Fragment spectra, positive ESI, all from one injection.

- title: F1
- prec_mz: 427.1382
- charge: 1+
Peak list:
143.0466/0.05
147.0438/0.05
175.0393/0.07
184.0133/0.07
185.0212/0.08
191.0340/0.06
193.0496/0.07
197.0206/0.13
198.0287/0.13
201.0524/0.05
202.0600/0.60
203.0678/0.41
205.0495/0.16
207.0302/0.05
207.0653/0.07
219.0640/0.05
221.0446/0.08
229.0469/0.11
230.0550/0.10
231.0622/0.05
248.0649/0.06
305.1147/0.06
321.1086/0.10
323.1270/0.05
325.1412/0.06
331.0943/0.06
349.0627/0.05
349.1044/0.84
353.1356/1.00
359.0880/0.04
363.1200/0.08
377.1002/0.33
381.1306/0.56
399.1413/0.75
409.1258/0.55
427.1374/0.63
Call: Likely metal adduct ion. It comes off at 4.0 min.

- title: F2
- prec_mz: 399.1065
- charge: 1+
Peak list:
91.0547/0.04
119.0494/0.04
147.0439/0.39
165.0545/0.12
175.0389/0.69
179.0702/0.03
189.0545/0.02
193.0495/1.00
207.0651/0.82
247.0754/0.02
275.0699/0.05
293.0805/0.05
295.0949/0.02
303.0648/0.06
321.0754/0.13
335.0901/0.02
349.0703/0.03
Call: Ion formula probably C21H19O8+. It comes off at 4.1 min.
Peak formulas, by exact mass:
  321.0754 = C19H13O5+ (loss of C2H6O3)
  303.0648 = C19H11O4+ (loss of C2H8O4)
  293.0805 = C18H13O4+
  275.0699 = C18H11O3+
  207.0651 = C11H11O4+
  193.0495 = C10H9O4+
  175.0389 = C10H7O3+
  165.0545 = C9H9O3+
  147.0439 = C9H7O2+
  119.0494 = C8H7O+
  91.0547 = C7H7+

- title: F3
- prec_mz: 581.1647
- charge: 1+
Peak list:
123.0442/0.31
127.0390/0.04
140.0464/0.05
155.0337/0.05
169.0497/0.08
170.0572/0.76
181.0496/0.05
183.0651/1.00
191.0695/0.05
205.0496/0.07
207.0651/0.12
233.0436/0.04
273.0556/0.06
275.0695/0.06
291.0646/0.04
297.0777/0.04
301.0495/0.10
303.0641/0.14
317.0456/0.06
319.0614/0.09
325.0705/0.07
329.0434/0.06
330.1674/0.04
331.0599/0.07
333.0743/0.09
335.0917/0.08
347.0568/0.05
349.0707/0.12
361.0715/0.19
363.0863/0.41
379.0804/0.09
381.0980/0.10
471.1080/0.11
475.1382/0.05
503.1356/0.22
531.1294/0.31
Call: C30H29O12+; most likely C30H28O12 as [M+H]+. No structure assigned. It comes off at 4.1 min.
Peak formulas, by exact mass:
  531.1294 = C29H23O10+ (loss of CH6O2)
  503.1356 = C28H23O9+ (loss of C2H6O3)
  475.1382 = C27H23O8+
  471.1080 = C27H19O8+
  381.0980 = C21H17O7+
  379.0804 = C21H15O7+
  363.0863 = C21H15O6+
  361.0715 = C21H13O6+
  349.0707 = C20H13O6+
  335.0917 = C20H15O5+
  331.0599 = C20H11O5+
  325.0705 = C18H13O6+
  319.0614 = C19H11O5+
  291.0646 = C18H11O4+
  207.0651 = C11H11O4+
  205.0496 = C11H9O4+
  191.0695 = C11H11O3+
  183.0651 = C9H11O4+
  181.0496 = C9H9O4+
  170.0572 = C8H10O4+•
  169.0497 = C8H9O4+
  155.0337 = C7H7O4+
  127.0390 = C6H7O3+
  123.0442 = C7H7O2+

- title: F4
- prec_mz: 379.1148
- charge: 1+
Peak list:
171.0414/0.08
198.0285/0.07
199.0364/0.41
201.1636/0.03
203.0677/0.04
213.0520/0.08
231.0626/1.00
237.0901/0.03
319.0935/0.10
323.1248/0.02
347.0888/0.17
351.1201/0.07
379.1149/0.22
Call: Ion formula probably C20H20NaO6+. It comes off at 4.1 min.
Peak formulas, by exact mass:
  379.1149 = precursor
  351.1201 = C19H20NaO5+ (loss of CO)
  347.0888 = C19H16NaO5+ (loss of CH4O)
  319.0935 = C18H16NaO4+ (loss of C2H4O2)
  231.0626 = C11H12NaO4+
  213.0520 = C11H10NaO3+
  199.0364 = C10H8NaO3+
  171.0414 = C9H8NaO2+

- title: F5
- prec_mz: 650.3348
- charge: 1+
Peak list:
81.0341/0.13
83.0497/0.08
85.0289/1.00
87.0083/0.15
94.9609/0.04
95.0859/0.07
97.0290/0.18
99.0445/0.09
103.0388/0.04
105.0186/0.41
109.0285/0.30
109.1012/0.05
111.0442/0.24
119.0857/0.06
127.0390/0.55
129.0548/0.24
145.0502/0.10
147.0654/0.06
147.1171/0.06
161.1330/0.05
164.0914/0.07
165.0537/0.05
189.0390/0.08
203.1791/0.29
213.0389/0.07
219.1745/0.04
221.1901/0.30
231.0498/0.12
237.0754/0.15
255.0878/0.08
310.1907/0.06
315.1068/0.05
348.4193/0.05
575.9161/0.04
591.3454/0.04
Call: Ion formula probably C30H52NO14+. This scan alone may not settle the call. It comes off at 4.2 min.
Peak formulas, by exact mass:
  315.1068 = C14H19O8+
  237.0754 = C12H13O5+
  231.0498 = C9H11O7+
  221.1901 = C15H25O+
  219.1745 = C15H23O+
  213.0389 = C9H9O6+
  203.1791 = C15H23+
  189.0390 = C7H9O6+
  164.0914 = C6H14NO4+
  161.1330 = C12H17+
  147.1171 = C11H15+
  147.0654 = C6H11O4+
  145.0502 = C6H9O4+
  129.0548 = C6H9O3+
  127.0390 = C6H7O3+
  119.0857 = C9H11+
  111.0442 = C6H7O2+
  109.1012 = C8H13+
  109.0285 = C6H5O2+
  105.0186 = C3H5O4+
  103.0388 = C4H7O3+
  99.0445 = C5H7O2+
  97.0290 = C5H5O2+
  95.0859 = C7H11+
  87.0083 = C3H3O3+
  85.0289 = C4H5O2+
  83.0497 = C5H7O+
  81.0341 = C5H5O+

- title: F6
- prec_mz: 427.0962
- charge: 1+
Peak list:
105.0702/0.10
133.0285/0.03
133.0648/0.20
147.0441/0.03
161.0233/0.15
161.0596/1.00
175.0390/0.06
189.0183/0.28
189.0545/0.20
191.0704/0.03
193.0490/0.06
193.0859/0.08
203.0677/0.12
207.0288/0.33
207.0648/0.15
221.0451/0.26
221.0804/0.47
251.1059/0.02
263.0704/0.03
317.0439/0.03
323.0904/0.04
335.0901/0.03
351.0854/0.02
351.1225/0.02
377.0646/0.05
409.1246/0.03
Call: Reads as calcium adduct ion (CaC14H27O10S+). It comes off at 4.3 min.

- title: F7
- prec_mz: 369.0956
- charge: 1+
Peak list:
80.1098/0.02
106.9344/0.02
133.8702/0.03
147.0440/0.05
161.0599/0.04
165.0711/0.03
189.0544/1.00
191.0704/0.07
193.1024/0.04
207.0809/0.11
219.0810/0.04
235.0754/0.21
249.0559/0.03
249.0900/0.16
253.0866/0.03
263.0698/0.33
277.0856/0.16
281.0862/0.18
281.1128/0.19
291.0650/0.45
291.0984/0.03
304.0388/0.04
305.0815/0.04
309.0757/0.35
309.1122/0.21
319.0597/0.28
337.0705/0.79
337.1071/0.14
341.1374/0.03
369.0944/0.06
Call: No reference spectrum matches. Tentative formulas, best first: C12H21N2O9S+ (score 0.45, explains 87%); C20H17O7+ (score 0.22, explains 83%); C15H18ClN4O5+ (score 0.16, explains 91%). Mass differences fit CH4O to 337.0705, C2H4O2 to 309.0757. It comes off at 4.3 min.

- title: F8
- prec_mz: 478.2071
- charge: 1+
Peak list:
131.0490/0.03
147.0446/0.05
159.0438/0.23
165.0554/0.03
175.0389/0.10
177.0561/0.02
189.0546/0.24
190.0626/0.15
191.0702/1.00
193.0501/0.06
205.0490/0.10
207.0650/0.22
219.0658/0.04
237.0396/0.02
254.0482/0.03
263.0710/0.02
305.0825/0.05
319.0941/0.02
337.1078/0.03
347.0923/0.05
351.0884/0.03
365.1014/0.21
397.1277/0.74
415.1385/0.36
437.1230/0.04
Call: C24H32NO9+; most likely C24H28O9 as [M+NH4]+. No structure assigned. It comes off at 4.3 min.
Peak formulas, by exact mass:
  415.1385 = C22H23O8+ (loss of C2H9NO)
  397.1277 = C22H21O7+ (loss of C2H11NO2)
  365.1014 = C21H17O6+
  347.0923 = C21H15O5+
  207.0650 = C11H11O4+
  205.0490 = C11H9O4+
  193.0501 = C10H9O4+
  191.0702 = C11H11O3+
  190.0626 = C11H10O3+•
  189.0546 = C11H9O3+
  175.0389 = C10H7O3+
  159.0438 = C10H7O2+
  147.0446 = C9H7O2+

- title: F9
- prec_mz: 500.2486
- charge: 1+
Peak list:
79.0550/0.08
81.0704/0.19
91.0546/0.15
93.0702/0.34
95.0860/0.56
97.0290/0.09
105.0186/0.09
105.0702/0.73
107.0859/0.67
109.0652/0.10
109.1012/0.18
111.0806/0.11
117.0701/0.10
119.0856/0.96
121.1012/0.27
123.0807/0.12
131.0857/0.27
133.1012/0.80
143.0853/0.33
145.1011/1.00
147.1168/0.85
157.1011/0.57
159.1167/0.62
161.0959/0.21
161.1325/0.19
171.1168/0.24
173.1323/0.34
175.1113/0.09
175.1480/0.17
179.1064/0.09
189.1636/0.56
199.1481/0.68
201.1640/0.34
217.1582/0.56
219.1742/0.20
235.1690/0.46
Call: Ion formula probably C24H38NO10+. It comes off at 4.4 min.
Peak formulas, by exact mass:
  235.1690 = C15H23O2+
  219.1742 = C15H23O+
  217.1582 = C15H21O+
  201.1640 = C15H21+
  199.1481 = C15H19+
  189.1636 = C14H21+
  179.1064 = C11H15O2+
  175.1480 = C13H19+
  175.1113 = C12H15O+
  173.1323 = C13H17+
  171.1168 = C13H15+
  161.1325 = C12H17+
  161.0959 = C11H13O+
  159.1167 = C12H15+
  157.1011 = C12H13+
  147.1168 = C11H15+
  145.1011 = C11H13+
  143.0853 = C11H11+
  133.1012 = C10H13+
  131.0857 = C10H11+
  123.0807 = C8H11O+
  121.1012 = C9H13+
  119.0856 = C9H11+
  117.0701 = C9H9+
  111.0806 = C7H11O+
  109.1012 = C8H13+
  109.0652 = C7H9O+
  107.0859 = C8H11+
  105.0702 = C8H9+
  105.0186 = C3H5O4+
  97.0290 = C5H5O2+
  95.0860 = C7H11+
  93.0702 = C7H9+
  91.0546 = C7H7+
  81.0704 = C6H9+
  79.0550 = C6H7+

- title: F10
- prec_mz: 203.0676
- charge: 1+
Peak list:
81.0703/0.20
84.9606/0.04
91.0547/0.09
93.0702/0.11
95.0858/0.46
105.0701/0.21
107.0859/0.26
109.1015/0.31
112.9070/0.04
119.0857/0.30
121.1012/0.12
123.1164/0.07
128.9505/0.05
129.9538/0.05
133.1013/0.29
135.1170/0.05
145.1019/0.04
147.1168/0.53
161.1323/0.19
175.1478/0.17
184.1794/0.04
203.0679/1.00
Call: The ion is C10H12NaO3+. It comes off at 4.5 min.

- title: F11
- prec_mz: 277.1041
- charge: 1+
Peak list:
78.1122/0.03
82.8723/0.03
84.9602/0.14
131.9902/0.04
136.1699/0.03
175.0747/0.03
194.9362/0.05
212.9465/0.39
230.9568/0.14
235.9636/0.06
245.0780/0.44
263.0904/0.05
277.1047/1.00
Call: C13H18NaO5+; most likely C13H18O5 as [M+Na]+. No structure assigned. It comes off at 4.5 min.

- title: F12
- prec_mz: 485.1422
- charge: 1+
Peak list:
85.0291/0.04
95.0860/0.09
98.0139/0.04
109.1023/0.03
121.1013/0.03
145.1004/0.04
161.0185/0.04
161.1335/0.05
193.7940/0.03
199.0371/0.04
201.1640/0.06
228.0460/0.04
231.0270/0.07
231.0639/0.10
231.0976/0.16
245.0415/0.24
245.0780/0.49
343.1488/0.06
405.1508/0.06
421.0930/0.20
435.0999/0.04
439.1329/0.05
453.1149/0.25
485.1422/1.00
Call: C23H26NaO10+; most likely C23H26O10 as [M+Na]+. No structure assigned. It comes off at 4.5 min.
Peak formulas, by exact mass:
  485.1422 = precursor
  453.1149 = C22H22NaO9+ (loss of CH4O)
  245.0780 = C12H14NaO4+
  245.0415 = C11H10NaO5+
  231.0639 = C11H12NaO4+
  231.0270 = C10H8NaO5+
  201.1640 = C15H21+
  199.0371 = C10H8NaO3+
  161.1335 = C12H17+
  145.1004 = C11H13+
  121.1013 = C9H13+
  95.0860 = C7H11+
  85.0291 = C4H5O2+

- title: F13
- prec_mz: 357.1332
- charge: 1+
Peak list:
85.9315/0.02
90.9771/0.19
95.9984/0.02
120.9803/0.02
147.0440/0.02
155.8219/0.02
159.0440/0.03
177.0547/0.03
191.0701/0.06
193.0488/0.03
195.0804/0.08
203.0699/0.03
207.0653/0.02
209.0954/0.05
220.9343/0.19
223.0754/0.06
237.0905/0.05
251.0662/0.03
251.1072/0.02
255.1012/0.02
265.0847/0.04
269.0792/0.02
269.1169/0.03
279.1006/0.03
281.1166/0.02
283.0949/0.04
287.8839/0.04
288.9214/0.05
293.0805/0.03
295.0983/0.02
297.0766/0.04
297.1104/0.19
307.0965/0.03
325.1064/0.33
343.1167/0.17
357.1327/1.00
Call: The ion is C20H21O6+. It comes off at 4.5 min.

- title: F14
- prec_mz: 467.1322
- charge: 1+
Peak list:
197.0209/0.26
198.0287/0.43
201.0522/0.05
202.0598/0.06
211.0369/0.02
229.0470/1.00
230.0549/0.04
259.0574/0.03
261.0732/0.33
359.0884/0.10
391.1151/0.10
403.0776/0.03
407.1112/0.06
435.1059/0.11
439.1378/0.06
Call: Ion formula probably C23H24NaO9+. Another ion of the same compound would help confirm this. It comes off at 4.5 min.
Peak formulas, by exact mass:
  439.1378 = C22H24NaO8+ (loss of CO)
  435.1059 = C22H20NaO8+ (loss of CH4O)
  407.1112 = C21H20NaO7+ (loss of C2H4O2)
  391.1151 = C21H20NaO6+ (loss of C2H4O3)
  359.0884 = C20H16NaO5+
  261.0732 = C12H14NaO5+
  229.0470 = C11H10NaO4+
  201.0522 = C10H10NaO3+
  198.0287 = C10H7NaO3+•
  197.0209 = C10H6NaO3+

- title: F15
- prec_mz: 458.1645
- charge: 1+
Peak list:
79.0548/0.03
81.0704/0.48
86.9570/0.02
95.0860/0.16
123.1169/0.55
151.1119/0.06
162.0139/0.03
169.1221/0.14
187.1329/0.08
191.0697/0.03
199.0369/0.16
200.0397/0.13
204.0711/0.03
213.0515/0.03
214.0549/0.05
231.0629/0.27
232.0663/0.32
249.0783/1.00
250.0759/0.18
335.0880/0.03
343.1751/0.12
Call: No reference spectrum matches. No formula scored well. Low-mass fragments fit 169.1221 C10H17O2+, 151.1119 C10H15O+, 123.1169 C9H15+, 95.0860 C7H11+, 81.0704 C6H9+. It comes off at 4.5 min.

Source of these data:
Sample origin: Stachytarpheta cayennensis
MS platform: Q Exactive
Extract: methanol-water (4:1)
Method: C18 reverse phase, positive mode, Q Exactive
Latitude and longitude as deposited: 21.63 N, 158.04 W
Material: plant
Title: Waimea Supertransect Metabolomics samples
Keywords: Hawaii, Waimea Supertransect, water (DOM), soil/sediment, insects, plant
